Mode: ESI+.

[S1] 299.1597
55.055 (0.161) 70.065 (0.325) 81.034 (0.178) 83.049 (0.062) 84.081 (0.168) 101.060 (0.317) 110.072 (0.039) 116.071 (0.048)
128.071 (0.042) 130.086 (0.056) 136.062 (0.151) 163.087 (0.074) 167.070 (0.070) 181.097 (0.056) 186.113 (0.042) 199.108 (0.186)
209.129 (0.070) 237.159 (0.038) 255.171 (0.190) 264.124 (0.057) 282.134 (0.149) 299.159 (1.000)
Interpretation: Tentative composition C14H23N2O5+. A better scan would help confirm this. Estimated probability 0.82. It comes off at 0.4 min.
Fragment ions: 55.055 C4H7+; 70.065 C4H8N+; 81.034 C5H5O+; 83.049 C5H7O+; 84.081 C5H10N+; 101.060 C5H9O2+; 116.071 C5H10NO2+; 128.071 C6H10NO2+; 130.086 C6H12NO2+; 163.087 C9H11N2O+; 167.070 C9H11O3+; 181.097 C9H13N2O2+; 186.113 C9H16NO3+; 199.108 C9H15N2O3+; 209.129 C11H17N2O2+; 237.159 C13H21N2O2+; 255.171 C13H23N2O3+; 282.134 C14H20NO5+; 299.159 C14H23N2O5+ precursor

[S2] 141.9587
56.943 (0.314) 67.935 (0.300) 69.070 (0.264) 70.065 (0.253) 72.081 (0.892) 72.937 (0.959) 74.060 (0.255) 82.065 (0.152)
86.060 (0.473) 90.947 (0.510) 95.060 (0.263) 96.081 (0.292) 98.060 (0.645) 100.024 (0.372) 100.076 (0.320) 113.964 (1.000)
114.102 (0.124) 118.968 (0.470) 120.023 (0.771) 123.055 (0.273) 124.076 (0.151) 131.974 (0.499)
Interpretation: Likely iron adduct ion: FeC3H4NO2+. A better scan would help confirm this. Estimated probability 0.94. It comes off at 0.4 min.

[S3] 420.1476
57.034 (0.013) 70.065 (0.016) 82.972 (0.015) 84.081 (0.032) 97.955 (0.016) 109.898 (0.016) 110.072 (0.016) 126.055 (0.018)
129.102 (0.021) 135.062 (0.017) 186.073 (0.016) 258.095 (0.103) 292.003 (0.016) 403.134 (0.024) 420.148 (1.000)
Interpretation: Tentative composition C15H27NNaO11+. A better scan would help confirm this. Estimated probability 0.79. It comes off at 0.3 min.
Candidates for C15H27NO11 [M+Na]+, with the chance of each: COC1OC(CO)C(O)C(OC2OC(CO)C(O)C(O)C2O)C1NC(C)=O: 0.12; beta-Galp-(1->4)-GlcpNAc-OMe, COC1OC(CO)C(OC2OC(CO)C(O)C(O)C2O)C(O)C1NC(C)=O: 0.08; COCC1OC(O)C(NC(C)=O)C(OC2OC(CO)C(O)C(O)C2O)C1O: 0.05; C=C(N)COCC1OC(OC2(CO)OC(CO)C(O)C2O)C(O)C(O)C1O: 0.04; not listed: 0.71
Fragment ions: 57.034 C3H5O+; 70.065 C4H8N+; 84.081 C5H10N+; 126.055 C6H8NO2+; 186.073 C6H13NNaO4+; 258.095 C9H17NNaO6+; 420.148 C15H27NNaO11+ precursor

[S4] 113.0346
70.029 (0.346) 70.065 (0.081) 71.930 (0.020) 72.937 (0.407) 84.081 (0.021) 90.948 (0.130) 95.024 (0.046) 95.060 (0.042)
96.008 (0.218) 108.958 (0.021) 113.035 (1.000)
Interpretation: [M+H]+ of C4H4N2O2, probably Uracil, O=c1cc[nH]c(=O)[nH]1. It comes off at 0.3 min.

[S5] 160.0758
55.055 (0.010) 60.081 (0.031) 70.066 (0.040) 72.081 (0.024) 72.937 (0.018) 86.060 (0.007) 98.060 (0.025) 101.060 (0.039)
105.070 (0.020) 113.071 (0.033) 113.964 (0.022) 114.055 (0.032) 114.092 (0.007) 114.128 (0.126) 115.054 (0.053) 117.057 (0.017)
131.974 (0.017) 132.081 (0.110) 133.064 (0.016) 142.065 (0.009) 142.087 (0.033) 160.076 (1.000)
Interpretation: Ion C10H10NO+, likely [M+H]+ of C10H9NO; structure open. It comes off at 0.4 min.

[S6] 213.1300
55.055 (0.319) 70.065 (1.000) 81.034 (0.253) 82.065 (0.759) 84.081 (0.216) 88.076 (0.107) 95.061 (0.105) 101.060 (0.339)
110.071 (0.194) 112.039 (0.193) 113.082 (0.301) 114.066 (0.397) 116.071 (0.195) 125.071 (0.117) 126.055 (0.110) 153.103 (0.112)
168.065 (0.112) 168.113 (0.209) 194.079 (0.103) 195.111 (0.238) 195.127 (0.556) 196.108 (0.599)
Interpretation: By mass alone: 81.034 C5H5O+, 55.055 C4H7+. It comes off at 0.4 min.

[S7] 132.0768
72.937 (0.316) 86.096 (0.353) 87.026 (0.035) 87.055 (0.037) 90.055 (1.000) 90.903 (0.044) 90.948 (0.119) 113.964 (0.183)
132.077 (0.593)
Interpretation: [M+H]+ of C4H9N3O2, probably Creatine, CN(CC(=O)O)C(=N)N. Estimated probability 0.87. It comes off at 0.4 min.
Candidates for C4H9N3O2 [M+H]+, with the chance of each: Creatine, CN(CC(=O)O)C(=N)N: 0.87; not listed: 0.13
Fragment ions: 90.055 C3H8NO2+; 132.077 C4H10N3O2+ precursor

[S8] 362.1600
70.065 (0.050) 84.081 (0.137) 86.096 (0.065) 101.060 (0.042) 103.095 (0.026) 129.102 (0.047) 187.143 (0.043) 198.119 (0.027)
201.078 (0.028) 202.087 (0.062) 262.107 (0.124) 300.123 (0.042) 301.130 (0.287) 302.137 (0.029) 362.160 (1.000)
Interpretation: By mass alone: 129.102 C6H13N2O+, 101.060 C5H9O2+, 86.096 C5H12N+, 84.081 C5H10N+, 70.065 C4H8N+. It comes off at 0.5 min.

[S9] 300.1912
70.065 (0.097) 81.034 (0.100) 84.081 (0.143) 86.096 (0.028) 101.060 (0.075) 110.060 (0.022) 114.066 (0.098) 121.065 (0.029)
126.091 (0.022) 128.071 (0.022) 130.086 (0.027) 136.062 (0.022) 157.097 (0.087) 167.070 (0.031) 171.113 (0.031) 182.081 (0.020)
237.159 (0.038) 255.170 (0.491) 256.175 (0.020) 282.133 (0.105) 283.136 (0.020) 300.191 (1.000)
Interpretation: Tentative composition C14H26N3O4+. Another ion of the same compound would help confirm this. Estimated probability 0.61. It comes off at 0.4 min.
Fragment ions: 70.065 C4H8N+; 81.034 C5H5O+; 84.081 C5H10N+; 86.096 C5H12N+; 101.060 C5H9O2+; 110.060 C6H8NO+; 114.066 C4H8N3O+; 121.065 C8H9O+; 126.091 C7H12NO+; 128.071 C6H10NO2+; 130.086 C6H12NO2+; 157.097 C7H13N2O2+; 167.070 C9H11O3+; 171.113 C8H15N2O2+; 182.081 C9H12NO3+; 237.159 C13H21N2O2+; 255.170 C13H23N2O3+; 300.191 C14H26N3O4+ precursor

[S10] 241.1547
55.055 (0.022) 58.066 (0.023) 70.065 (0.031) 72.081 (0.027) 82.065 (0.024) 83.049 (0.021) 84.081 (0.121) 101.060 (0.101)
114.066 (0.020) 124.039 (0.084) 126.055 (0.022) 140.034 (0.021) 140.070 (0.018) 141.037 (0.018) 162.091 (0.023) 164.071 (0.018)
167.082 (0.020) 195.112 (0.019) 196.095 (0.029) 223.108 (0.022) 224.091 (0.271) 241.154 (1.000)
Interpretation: Tentative composition C12H21N2O3+. A better scan would help confirm this. Estimated probability 0.77. It comes off at 0.4 min.
Fragment ions: 55.055 C4H7+; 58.066 C3H8N+; 70.065 C4H8N+; 72.081 C4H10N+; 82.065 C5H8N+; 83.049 C5H7O+; 84.081 C5H10N+; 101.060 C5H9O2+; 124.039 C6H6NO2+; 126.055 C6H8NO2+; 140.034 C6H6NO3+; 140.070 C7H10NO2+; 162.091 C10H12NO+; 164.071 C9H10NO2+; 167.082 C8H11N2O2+; 241.154 C12H21N2O3+ precursor

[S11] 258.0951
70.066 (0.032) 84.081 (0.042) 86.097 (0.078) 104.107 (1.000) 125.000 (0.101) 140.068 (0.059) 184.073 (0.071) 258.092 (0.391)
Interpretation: [M+Na]+ of C9H17NO6; a weak lead is Methyl 2-acetamido-2-deoxy-glucopyranoside, COC1OC(CO)C(O)C(O)C1NC(C)=O or something close to it. Another ion of the same compound would help confirm this. Estimated probability 0.54. It comes off at 0.3 min.
Fragment ions: 84.081 C5H10N+; 86.097 C5H12N+; 104.107 C5H14NO+; 140.068 C5H11NNaO2+; 258.092 C9H17NNaO6+ precursor

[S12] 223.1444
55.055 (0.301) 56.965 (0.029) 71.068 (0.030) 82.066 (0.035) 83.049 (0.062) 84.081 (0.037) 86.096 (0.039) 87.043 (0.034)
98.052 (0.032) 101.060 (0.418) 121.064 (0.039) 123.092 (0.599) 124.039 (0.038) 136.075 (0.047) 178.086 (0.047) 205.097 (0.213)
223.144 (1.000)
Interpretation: Tentative composition C12H19N2O2+. Estimated probability 0.64. It comes off at 0.5 min.
Fragment ions: 55.055 C4H7+; 82.066 C5H8N+; 83.049 C5H7O+; 84.081 C5H10N+; 86.096 C5H12N+; 87.043 C4H7O2+; 101.060 C5H9O2+; 121.064 C8H9O+; 123.092 C7H11N2+; 124.039 C6H6NO2+; 136.075 C8H10NO+; 178.086 C10H12NO2+; 223.144 C12H19N2O2+ precursor

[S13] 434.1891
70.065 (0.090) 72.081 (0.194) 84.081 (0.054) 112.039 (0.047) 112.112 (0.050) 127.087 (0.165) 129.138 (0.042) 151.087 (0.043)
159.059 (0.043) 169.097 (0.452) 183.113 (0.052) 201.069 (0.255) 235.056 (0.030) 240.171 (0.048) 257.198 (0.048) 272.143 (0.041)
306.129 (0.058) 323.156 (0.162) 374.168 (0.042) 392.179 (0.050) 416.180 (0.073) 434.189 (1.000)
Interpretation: Ion C17H32N5O4S2+, likely [M+H]+ of C17H31N5O4S2; structure open. Estimated probability 0.87. It comes off at 0.4 min.
Fragment ions: 70.065 C4H8N+; 72.081 C4H10N+; 84.081 C5H10N+; 112.039 C5H6NO2+; 112.112 C7H14N+; 127.087 C6H11N2O+; 129.138 C7H17N2+; 151.087 C8H11N2O+; 159.059 C6H11N2OS+; 169.097 C8H13N2O2+; 183.113 C9H15N2O2+; 235.056 C8H15N2O2S2+; 240.171 C12H22N3O2+; 257.198 C12H25N4O2+; 272.143 C12H22N3O2S+; 323.156 C12H27N4O2S2+; 374.168 C15H28N5O2S2+; 392.179 C15H30N5O3S2+; 434.189 C17H32N5O4S2+ precursor

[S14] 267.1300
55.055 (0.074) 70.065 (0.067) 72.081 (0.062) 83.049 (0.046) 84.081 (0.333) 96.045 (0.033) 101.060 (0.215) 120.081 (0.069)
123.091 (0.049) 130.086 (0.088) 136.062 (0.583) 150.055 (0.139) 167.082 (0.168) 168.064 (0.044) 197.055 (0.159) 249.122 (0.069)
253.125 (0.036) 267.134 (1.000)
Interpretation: By mass alone: 136.062 C5H6N5+, 130.086 C6H12NO2+, 101.060 C5H9O2+, 96.045 C5H6NO+, 84.081 C5H10N+, 83.049 C5H7O+, 72.081 C4H10N+, 70.065 C4H8N+, 55.055 C4H7+. It comes off at 0.4 min.

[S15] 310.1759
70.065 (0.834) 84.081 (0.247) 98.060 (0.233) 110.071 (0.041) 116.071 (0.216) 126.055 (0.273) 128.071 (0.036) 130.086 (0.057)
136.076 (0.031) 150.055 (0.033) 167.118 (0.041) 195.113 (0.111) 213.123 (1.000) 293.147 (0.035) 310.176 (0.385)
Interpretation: [M+H]+ of C15H23N3O4; probably Pro-Pro-Pro, O=C(O)C1CCCN1C(=O)C1CCCN1C(=O)C1CCCN1 or a near isomer. Estimated probability 0.78. It comes off at 0.4 min.
Candidates for C15H23N3O4 [M+H]+, with the chance of each: Pro-Pro-Pro, O=C(O)C1CCCN1C(=O)C1CCCN1C(=O)C1CCCN1: 0.78; not listed: 0.22
Fragment ions: 70.065 C4H8N+; 84.081 C5H10N+; 98.060 C5H8NO+; 110.071 C5H8N3+; 116.071 C5H10NO2+; 126.055 C6H8NO2+; 130.086 C6H12NO2+; 167.118 C9H15N2O+; 195.113 C10H15N2O2+; 213.123 C10H17N2O3+; 310.176 C15H24N3O4+ precursor

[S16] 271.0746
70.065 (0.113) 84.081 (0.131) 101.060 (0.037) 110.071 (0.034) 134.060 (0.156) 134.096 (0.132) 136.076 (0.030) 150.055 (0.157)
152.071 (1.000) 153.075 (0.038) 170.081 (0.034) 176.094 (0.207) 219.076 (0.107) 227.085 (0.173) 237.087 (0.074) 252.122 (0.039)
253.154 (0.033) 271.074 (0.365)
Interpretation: Tentative composition C11H15N2O4S+. Estimated probability 0.72. It comes off at 0.4 min.
Candidates for C11H14N2O4S [M+H]+, with the chance of each: Cc1ncc(CO)c(C2NC(C(=O)O)CS2)c1O: 0.33; not listed: 0.67
Fragment ions: 70.065 C4H8N+; 84.081 C5H10N+; 134.060 C8H8NO+; 134.096 C9H12N+; 150.055 C8H8NO2+; 152.071 C8H10NO2+; 176.094 C10H12N2O+•; 219.076 C11H11N2O3+; 227.085 C10H15N2O2S+; 237.087 C11H13N2O4+; 271.074 C11H15N2O4S+ precursor

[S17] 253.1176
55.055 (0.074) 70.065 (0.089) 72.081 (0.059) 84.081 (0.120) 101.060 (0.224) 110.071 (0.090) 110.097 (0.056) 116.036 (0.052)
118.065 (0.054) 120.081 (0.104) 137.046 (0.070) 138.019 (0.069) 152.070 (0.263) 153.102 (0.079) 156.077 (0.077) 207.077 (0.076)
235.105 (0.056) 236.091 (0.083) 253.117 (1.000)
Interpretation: Tentative composition C12H17N2O4+. A better scan would help confirm this. Estimated probability 0.82. It comes off at 0.5 min.
Candidates for C12H16N2O4 [M+H]+, with the chance of each: 3-methyl-2-[(2-pyridin-3-yloxyacetyl)amino]butanoic acid, CC(C)C(NC(=O)COc1cccnc1)C(=O)O: 0.12; not listed: 0.88
Fragment ions: 55.055 C4H7+; 70.065 C4H8N+; 72.081 C4H10N+; 84.081 C5H10N+; 101.060 C5H9O2+; 110.097 C7H12N+; 118.065 C8H8N+; 120.081 C8H10N+; 138.019 C6H4NO3+; 152.070 C8H10NO2+; 153.102 C8H13N2O+; 207.077 C10H11N2O3+; 236.091 C12H14NO4+; 253.117 C12H17N2O4+ precursor

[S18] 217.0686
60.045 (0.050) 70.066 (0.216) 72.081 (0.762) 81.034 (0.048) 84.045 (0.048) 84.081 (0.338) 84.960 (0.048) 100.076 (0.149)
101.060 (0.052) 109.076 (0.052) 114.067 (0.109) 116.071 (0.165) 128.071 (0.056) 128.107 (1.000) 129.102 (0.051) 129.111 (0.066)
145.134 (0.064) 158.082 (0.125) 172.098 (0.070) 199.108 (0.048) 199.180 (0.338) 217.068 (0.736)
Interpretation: By mass alone: 109.076 C6H9N2+, 101.060 C5H9O2+, 70.066 C4H8N+. It comes off at 0.3 min.

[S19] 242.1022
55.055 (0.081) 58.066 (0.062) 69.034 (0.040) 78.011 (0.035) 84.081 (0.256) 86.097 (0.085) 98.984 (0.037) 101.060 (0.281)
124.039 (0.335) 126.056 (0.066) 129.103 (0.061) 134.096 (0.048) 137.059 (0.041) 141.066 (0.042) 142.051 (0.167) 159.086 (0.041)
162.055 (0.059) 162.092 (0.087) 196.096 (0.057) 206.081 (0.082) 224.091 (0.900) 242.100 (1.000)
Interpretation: Mass differences fit H2O to 224.091. By mass alone: 134.096 C9H12N+, 124.039 C6H6NO2+, 101.060 C5H9O2+, 86.097 C5H12N+, 84.081 C5H10N+. It comes off at 0.4 min.

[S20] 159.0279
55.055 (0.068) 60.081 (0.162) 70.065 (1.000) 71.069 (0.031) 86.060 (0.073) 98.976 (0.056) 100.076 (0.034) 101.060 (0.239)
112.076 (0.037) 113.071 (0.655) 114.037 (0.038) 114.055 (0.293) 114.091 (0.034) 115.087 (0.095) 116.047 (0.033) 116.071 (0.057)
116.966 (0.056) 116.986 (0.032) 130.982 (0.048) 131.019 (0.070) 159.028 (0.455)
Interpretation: Tentative composition C5H4N4NaO+. Possibly formed in the source. Much of the strong signal is not assigned to this ion. It comes off at 0.3 min.

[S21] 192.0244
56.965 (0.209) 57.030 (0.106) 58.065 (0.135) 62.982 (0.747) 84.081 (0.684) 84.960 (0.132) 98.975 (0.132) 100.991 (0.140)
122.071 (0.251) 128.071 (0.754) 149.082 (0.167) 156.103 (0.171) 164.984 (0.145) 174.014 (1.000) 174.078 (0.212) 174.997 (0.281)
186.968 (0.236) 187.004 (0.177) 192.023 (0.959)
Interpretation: Mass differences fit NH3 to 174.997, H2O to 174.014, C5H7NO3 to 62.982. It comes off at 0.3 min.

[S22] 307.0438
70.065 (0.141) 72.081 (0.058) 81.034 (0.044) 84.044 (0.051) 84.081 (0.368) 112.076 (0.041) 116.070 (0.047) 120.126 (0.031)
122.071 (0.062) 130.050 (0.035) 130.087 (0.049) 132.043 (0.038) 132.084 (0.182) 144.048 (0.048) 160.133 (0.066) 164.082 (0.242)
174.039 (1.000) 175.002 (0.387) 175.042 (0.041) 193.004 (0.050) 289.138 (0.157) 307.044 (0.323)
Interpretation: Tentatively Inosine, O=c1nc[nH]c2c1ncn2C1OC(CO)C(O)C1O (C10H12N4O5, [M+K]+). Estimated probability 0.64. It comes off at 0.4 min.
Fragment ions: 70.065 C4H8N+; 72.081 C4H10N+; 81.034 C5H5O+; 84.044 C4H6NO+; 84.081 C5H10N+; 112.076 C6H10NO+; 116.070 C5H10NO2+; 122.071 C6H8N3+; 164.082 C8H10N3O+; 174.039 C6H8NO5+; 307.044 C10H12KN4O5+ precursor

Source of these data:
Organism: Rattus
MS platform: Q Exactive
Preparation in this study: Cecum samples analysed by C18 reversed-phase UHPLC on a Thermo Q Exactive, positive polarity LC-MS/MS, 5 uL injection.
Material: cecum
Method: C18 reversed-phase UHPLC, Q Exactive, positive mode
Title: SEED - Rat Cecum
